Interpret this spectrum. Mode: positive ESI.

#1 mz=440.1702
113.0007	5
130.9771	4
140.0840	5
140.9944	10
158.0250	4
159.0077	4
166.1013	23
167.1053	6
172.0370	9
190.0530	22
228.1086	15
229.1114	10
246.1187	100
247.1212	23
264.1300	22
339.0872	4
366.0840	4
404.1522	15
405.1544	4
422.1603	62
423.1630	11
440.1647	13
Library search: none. Formula: undetermined. Mass differences fit H2O to 422.1603. RT 0.6 min.

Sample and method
Source: Postia ptychogaster
Mass spectrometer: impact HD
Extract: methanol
Setting: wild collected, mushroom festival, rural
Material: mushroom fruiting body tissue
Title: Mount Pisgah Mushrooms 2019 Samples
Accession: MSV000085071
